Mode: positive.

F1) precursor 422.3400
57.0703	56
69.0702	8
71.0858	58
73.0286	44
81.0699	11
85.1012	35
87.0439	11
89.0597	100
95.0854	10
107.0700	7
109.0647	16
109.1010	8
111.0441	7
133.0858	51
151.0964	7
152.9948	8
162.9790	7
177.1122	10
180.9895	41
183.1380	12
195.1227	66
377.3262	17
Low-mass fragments fit 109.1010 C8H13+, 107.0700 C4H11O3+, 95.0854 C7H11+, 89.0597 C4H9O2+, 87.0439 C4H7O2+, 85.1012 C6H13+, 81.0699 C6H9+, 73.0286 C3H5O2+, 71.0858 C5H11+, 69.0702 C5H9+, 57.0703 C4H9+. No formula scored well. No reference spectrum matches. RT = 301 s

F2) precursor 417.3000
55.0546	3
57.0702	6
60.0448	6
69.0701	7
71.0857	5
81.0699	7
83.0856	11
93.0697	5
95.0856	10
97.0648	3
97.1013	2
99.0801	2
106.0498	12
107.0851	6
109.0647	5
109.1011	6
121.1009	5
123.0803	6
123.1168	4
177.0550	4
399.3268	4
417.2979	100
Tentative composition C26H41O4+. A better scan would help confirm this. Confidence 0.66. RT = 301 s.
Peak formulas, by exact mass: 55.0546 C4H7+; 57.0702 C4H9+; 69.0701 C5H9+; 71.0857 C5H11+; 81.0699 C6H9+; 83.0856 C6H11+; 93.0697 C7H9+; 95.0856 C7H11+; 97.0648 C6H9O+; 97.1013 C7H13+; 99.0801 C6H11O+; 107.0851 C8H11+; 109.0647 C7H9O+; 109.1011 C8H13+; 123.1168 C9H15+; 177.0550 C10H9O3+; 417.2979 C26H41O4+ (precursor)

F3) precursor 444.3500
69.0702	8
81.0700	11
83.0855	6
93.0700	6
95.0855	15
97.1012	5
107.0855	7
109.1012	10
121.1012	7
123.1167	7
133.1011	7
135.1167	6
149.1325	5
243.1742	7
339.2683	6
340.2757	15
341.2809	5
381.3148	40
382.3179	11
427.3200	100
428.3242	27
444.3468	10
Tentative formulas, best first: C28H46NO3+ 0.51. If C28H46NO3+: fragment formulas: 427.3200 C28H43O3+, 381.3148 C27H41O+, 339.2683 C24H35O+, 243.1742 C17H23O+, 149.1325 C11H17+, 135.1167 C10H15+, 133.1011 C10H13+, 123.1167 C9H15+, 109.1012 C8H13+, 107.0855 C8H11+, 97.1012 C7H13+, 95.0855 C7H11+, 93.0700 C7H9+, 83.0855 C6H11+, 81.0700 C6H9+, 69.0702 C5H9+. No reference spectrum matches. RT = 301 s

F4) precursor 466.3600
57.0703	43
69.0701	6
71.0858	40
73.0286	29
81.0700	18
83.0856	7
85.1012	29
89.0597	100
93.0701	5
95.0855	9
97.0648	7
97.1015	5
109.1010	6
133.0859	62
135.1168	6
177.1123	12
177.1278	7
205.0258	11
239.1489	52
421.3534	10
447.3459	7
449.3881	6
Low-mass fragments fit 135.1168 C10H15+, 109.1010 C8H13+, 97.1015 C7H13+, 95.0855 C7H11+, 93.0701 C7H9+, 89.0597 C4H9O2+, 85.1012 C6H13+, 83.0856 C6H11+, 81.0700 C6H9+, 73.0286 C3H5O2+, 71.0858 C5H11+, 69.0701 C5H9+, 57.0703 C4H9+. No formula scored well. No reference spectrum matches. RT = 302 s

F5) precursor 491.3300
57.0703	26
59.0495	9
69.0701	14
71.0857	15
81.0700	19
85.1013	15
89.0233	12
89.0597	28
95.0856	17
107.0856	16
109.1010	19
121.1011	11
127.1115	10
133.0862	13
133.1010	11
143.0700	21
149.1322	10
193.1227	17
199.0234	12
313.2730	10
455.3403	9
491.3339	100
Low-mass fragments fit 149.1322 C11H17+, 133.1010 C10H13+, 109.1010 C8H13+, 107.0856 C8H11+, 95.0856 C7H11+, 89.0597 C4H9O2+, 89.0233 C3H5O3+, 85.1013 C6H13+, 81.0700 C6H9+, 71.0857 C5H11+, 69.0701 C5H9+, 59.0495 C3H7O+, 57.0703 C4H9+. No formula scored well. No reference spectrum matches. RT = 303 s

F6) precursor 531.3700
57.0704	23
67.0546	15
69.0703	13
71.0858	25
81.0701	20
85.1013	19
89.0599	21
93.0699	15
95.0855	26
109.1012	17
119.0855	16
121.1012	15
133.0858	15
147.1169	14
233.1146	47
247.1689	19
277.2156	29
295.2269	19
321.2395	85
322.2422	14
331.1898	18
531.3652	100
Low-mass fragments fit 147.1169 C11H15+, 119.0855 C9H11+, 109.1012 C8H13+, 95.0855 C7H11+, 93.0699 C7H9+, 89.0599 C4H9O2+, 85.1013 C6H13+, 81.0701 C6H9+, 71.0858 C5H11+, 69.0703 C5H9+, 67.0546 C5H7+, 57.0704 C4H9+. No formula scored well. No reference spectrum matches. RT = 303 s

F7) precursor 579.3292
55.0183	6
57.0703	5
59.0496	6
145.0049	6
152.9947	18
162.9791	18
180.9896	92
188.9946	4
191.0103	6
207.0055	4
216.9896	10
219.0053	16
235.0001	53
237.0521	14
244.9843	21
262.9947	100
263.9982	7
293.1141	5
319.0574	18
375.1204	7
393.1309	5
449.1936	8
C28H52O10P+; most likely C28H51O10P as [M+H]+. No structure assigned. Confidence 0.86. RT = 303 s.
Possible structures for C28H51O10P [M+H]+ (probability): CCCCOC(=O)CC(C(=O)OCCCC)P(=O)(OCCCC)C(CC(=O)OCCCC)C(=O)OCCCC (in silico) (18%); none of these (82%)
Peak formulas, by exact mass: 55.0183 C3H3O+; 57.0703 C4H9+; 59.0496 C3H7O+; 145.0049 C5H6O3P+; 152.9947 C3H6O5P+; 162.9791 C4H4O5P+; 180.9896 C4H6O6P+; 191.0103 C6H8O5P+; 207.0055 C6H8O6P+; 216.9896 C7H6O6P+; 219.0053 C7H8O6P+; 235.0001 C7H8O7P+; 237.0521 C8H14O6P+; 244.9843 C8H6O7P+; 262.9947 C8H8O8P+; 293.1141 C12H22O6P+; 393.1309 C16H26O9P+; 449.1936 C20H34O9P+

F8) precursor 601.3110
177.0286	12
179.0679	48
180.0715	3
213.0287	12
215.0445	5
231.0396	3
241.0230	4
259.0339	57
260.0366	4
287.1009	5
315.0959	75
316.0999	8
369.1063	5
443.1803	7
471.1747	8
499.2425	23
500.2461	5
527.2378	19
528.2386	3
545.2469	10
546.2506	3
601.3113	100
C28H51NaO10P+; most likely C28H51O10P as [M+Na]+. No structure assigned. Confidence 0.84. RT = 303 s.
Peak formulas, by exact mass: 177.0286 C4H11NaO4P+; 179.0679 C8H12NaO3+; 213.0287 C7H11NaO4P+; 215.0445 C7H13NaO4P+; 231.0396 C7H13NaO5P+; 241.0230 C8H11NaO5P+; 259.0339 C8H13NaO6P+; 287.1009 C11H21NaO5P+; 315.0959 C12H21NaO6P+; 369.1063 C15H23NaO7P+; 443.1803 C19H33NaO8P+; 471.1747 C20H33NaO9P+; 527.2378 C24H41NaO9P+ loss of C4H10O; 545.2469 C24H43NaO10P+ loss of C4H8; 601.3113 C28H51NaO10P+ (precursor)

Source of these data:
Organism: Homo sapiens
Instrument: Q Exactive
Extract: ethanol-water (9:1)
Time: day 2
Method: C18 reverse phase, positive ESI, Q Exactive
Material: oral cavity swab
Accession: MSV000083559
